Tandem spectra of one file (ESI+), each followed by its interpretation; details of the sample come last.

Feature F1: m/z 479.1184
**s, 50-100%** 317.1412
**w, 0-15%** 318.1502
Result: Ion formula C22H23O12+; adduct and structure open. A better scan would help confirm this. RT 39.2 min. Energy setting: 35.

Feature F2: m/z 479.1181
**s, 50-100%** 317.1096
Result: Ion formula C22H23O12+; adduct and structure open. A better scan would help confirm this. RT 39.2 min. Energy setting: 35.

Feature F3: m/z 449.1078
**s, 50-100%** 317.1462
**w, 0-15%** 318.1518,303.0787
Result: Best ion formula, uncertain: C21H21O11+. A better scan would help confirm this. Some main peaks are unassigned, so the spectrum may be mixed. RT 41.0 min. Energy setting: 35.

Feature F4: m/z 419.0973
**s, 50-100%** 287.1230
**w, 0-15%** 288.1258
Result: Ion formula C20H19O10+; adduct and structure open. A better scan would help confirm this. Some main peaks are unassigned, so the spectrum may be mixed. RT 41.9 min. Energy setting: 35.

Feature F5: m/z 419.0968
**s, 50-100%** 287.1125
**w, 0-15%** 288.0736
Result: Ion formula C20H19O10+; adduct and structure open. A better scan would help confirm this. Some main peaks are unassigned, so the spectrum may be mixed. RT 41.9 min. Energy setting: 35.

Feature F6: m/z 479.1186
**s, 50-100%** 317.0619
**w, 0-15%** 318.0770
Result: Ion formula C22H23O12+; adduct and structure open. A better scan would help confirm this. Some main peaks are unassigned, so the spectrum may be mixed. RT 39.2 min. Energy setting: 35.

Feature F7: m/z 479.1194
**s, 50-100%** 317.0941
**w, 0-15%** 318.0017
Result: Ion formula C22H23O12+; adduct and structure open. A better scan would help confirm this. Some main peaks are unassigned, so the spectrum may be mixed. RT 39.1 min. Energy setting: 35.

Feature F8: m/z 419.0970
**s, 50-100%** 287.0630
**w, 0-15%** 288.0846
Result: Ion formula C20H19O10+; adduct and structure open. A better scan would help confirm this. Some main peaks are unassigned, so the spectrum may be mixed. RT 41.9 min. Energy setting: 35.

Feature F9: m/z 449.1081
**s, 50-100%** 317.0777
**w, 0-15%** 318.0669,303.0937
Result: Best ion formula, uncertain: C21H21O11+. A better scan would help confirm this. RT 41.1 min. Energy setting: 35.
Ranked candidates for C21H21O11 [M]+: COc1cc(-c2[o+]c3cc(O)cc(O)c3cc2OC2OCC(O)C(O)C2O)cc(O)c1O (0.25) | not listed (0.75)

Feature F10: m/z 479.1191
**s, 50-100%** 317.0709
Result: Ion formula C22H23O12+; adduct and structure open. RT 39.2 min. Energy setting: 35.

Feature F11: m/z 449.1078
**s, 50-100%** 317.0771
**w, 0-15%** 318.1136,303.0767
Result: Best ion formula, uncertain: C21H21O11+. A better scan would help confirm this. Some main peaks are unassigned, so the spectrum may be mixed. RT 41.0 min. Energy setting: 35.

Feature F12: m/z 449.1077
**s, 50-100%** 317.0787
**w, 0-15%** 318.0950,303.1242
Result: Best ion formula, uncertain: C21H21O11+. A better scan would help confirm this. RT 41.1 min. Energy setting: 35.
Ranked candidates for C21H21O11 [M]+: COc1cc(-c2[o+]c3cc(O)cc(O)c3cc2OC2OCC(O)C(O)C2O)cc(O)c1O (0.25) | not listed (0.75)

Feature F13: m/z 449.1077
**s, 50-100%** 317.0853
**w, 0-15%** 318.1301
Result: Best ion formula, uncertain: C21H21O11+. A better scan would help confirm this. RT 41.1 min. Energy setting: 35.
Ranked candidates for C21H21O11 [M]+: COc1cc(-c2[o+]c3cc(O)cc(O)c3cc2OC2OCC(O)C(O)C2O)cc(O)c1O (0.27) | not listed (0.73)

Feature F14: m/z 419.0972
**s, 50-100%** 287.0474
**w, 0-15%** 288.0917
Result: Ion formula C20H19O10+; adduct and structure open. A better scan would help confirm this. Some main peaks are unassigned, so the spectrum may be mixed. RT 41.9 min. Energy setting: 35.

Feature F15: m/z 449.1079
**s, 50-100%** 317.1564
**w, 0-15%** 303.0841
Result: Best ion formula, uncertain: C21H21O11+. A better scan would help confirm this. Some main peaks are unassigned, so the spectrum may be mixed. RT 41.0 min. Energy setting: 35.

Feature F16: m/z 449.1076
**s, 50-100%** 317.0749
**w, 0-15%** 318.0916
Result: Best ion formula, uncertain: C21H21O11+. A better scan would help confirm this. Some main peaks are unassigned, so the spectrum may be mixed. RT 41.1 min. Energy setting: 35.

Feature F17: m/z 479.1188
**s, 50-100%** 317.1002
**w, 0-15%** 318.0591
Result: Ion formula C22H23O12+; adduct and structure open. A better scan would help confirm this. RT 39.2 min. Energy setting: 35.

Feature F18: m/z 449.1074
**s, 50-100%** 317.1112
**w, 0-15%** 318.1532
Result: Best ion formula, uncertain: C21H21O11+. A better scan would help confirm this. Some main peaks are unassigned, so the spectrum may be mixed. RT 41.0 min. Energy setting: 35.

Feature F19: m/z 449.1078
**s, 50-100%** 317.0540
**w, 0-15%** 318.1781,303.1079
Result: Best ion formula, uncertain: C21H21O11+. A better scan would help confirm this. Some main peaks are unassigned, so the spectrum may be mixed. RT 41.1 min. Energy setting: 35.

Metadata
Listed for the study as a whole: Lotus japonicus, blank sample
Acquired on: LTQ-FT (Thermo Fisher Scientific)
Sample metadata: tissue: flower; organism: Lotus japonicus; ecotype: MG-20
Dataset: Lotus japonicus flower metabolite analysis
